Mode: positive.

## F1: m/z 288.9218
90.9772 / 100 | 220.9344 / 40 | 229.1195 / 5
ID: Reads as inorganic or metal-containing ion. This scan alone may not settle the call. Retention time: 7.6 min.

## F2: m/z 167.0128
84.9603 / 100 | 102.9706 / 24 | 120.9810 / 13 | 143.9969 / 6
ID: Reads as inorganic or metal-containing ion. Retention time: 7.7 min.

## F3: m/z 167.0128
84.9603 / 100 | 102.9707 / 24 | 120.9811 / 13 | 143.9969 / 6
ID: Reads as inorganic or metal-containing ion. Retention time: 7.8 min.

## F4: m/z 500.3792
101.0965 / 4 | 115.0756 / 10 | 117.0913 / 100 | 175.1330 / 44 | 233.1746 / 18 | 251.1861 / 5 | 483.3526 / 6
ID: [M+NH4]+ of C24H50O9, probably PPG (8), CC(O)COC(C)COC(C)COC(C)COC(C)COC(C)COC(C)COC(C)CO. Class: Organooxygen compounds. Retention time: 7.8 min.
Assigned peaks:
- 483.3526 C24H51O9+ (NH3 lost)
- 251.1861 C12H27O5+
- 233.1746 C12H25O4+
- 175.1330 C9H19O3+
- 117.0913 C6H13O2+
- 115.0756 C6H11O2+
- 101.0965 C6H13O+
Chance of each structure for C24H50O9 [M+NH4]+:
- PPG (8), CC(O)COC(C)COC(C)COC(C)COC(C)COC(C)COC(C)COC(C)CO 0.77
- OCCCOCCCOCCCOCCCOCCCOCCCOCCCOCCCO 0.05
- CC(O)COC(C)COC(C)COC(C)COCC(C)OCC(C)OCC(C)OCC(C)O 0.04
- none of these 0.14

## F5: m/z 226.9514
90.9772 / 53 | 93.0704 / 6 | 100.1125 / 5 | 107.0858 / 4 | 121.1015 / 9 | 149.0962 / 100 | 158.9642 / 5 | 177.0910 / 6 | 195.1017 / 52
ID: Likely salt cluster ion: C3HO4F3Na3+. This scan alone may not settle the call. Retention time: 7.8 min.

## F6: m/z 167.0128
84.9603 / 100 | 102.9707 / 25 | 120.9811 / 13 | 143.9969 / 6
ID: Reads as inorganic or metal-containing ion. Retention time: 7.8 min.

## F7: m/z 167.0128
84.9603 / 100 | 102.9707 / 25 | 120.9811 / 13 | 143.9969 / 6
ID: Reads as inorganic or metal-containing ion. Retention time: 7.9 min.

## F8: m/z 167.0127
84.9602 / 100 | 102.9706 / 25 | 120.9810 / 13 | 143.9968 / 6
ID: Reads as inorganic or metal-containing ion. Retention time: 8.0 min.

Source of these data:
Species named by the depositors: Lingulodinium
Instrument: Q Exactive
Preparation in this study: PPL solid-phase extraction of seawater DOM and sea spray aerosol samples; untargeted LC-MS/MS on a Q Exactive in positive mode.
Sample: method: positive mode; material: sea spray aerosol (PPL extracted); setting: coastal pier, red tide bloom
Dataset: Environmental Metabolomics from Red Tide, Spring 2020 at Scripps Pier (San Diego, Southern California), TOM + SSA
